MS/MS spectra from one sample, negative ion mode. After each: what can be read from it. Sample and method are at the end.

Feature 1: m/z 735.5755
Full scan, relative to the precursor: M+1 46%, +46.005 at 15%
{(95.0496, 12) [C6H7O-] | (97.0652, 63) [C6H9O-] | (159.0653, 28) [C7H11O4-] | (206.7935, 3) | (215.0908, 14) [C10H15O5-] | (233.1017, 17) [C10H17O6-] | (255.2315, 61) [C16H31O2-] | (281.2469, 44) [C18H33O2-] | (370.4435, 4) | (471.3307, 76) [C26H47O7-] | (497.3464, 48) [C28H49O7-] | (568.8823, 5) | (599.4869, 6) [C35H67O7-] | (735.5757, 100) [C44H79O8- precursor]}
Ion formula probably C44H79O8-. Observed at 480 s. Collision energy 35.

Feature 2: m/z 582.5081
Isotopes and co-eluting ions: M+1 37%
{(74.9382, 4) | (113.9011, 4) | (175.9151, 4) | (209.9654, 4) | (216.0412, 4) | (239.2360, 4) [C16H31O-] | (280.2633, 15) [C18H34NO-] | (296.2586, 6) [C18H34NO2-] | (381.0535, 4) | (490.4952, 8) [C33H64NO-] | (506.4916, 7) [C33H64NO2-] | (538.5184, 100) [C34H68NO3-]}
Ion formula probably C35H68NO5-. Observed at 478 s. Collision energy 35.

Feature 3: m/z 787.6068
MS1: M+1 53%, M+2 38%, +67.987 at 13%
{(97.0655, 3) [C6H9O-] | (102.8756, 3) | (112.0736, 3) | (123.0808, 5) [C8H11O-] | (125.0965, 39) [C8H13O-] | (127.9886, 4) | (145.8455, 4) | (151.1120, 25) [C10H15O-] | (169.1227, 11) [C10H17O2-] | (187.0963, 18) [C9H15O4-] | (243.1226, 12) [C12H19O5-] | (253.2157, 11) [C16H29O2-] | (255.2316, 11) [C16H31O2-] | (261.1325, 9) [C12H21O6-] | (279.2315, 30) [C18H31O2-] | (281.2472, 73) [C18H33O2-] | (287.1494, 5) [C14H23O6-] | (299.3752, 4) | (363.7891, 6) | (399.3883, 5) | (439.3143, 6) | (443.1370, 5) | (523.3621, 35) [C30H51O7-] | (525.3782, 36) [C30H53O7-] | (551.3925, 12) [C32H55O7-] | (577.7890, 5) | (616.4805, 6) | (787.6065, 100) [C48H83O8- precursor]}
Ion formula probably C48H83O8-. Observed at 478 s. Collision energy 35.

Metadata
Organism or sample type: Homo sapiens
Instrument: Obitrap ID-X Tribrid
Run details: material: tibial bone; decomposition stage: Fresh; time: 2-10 days (fresh, pre-placement); method: HILIC, negative ESI, metabolomics; clinical group: deceased body donor
Data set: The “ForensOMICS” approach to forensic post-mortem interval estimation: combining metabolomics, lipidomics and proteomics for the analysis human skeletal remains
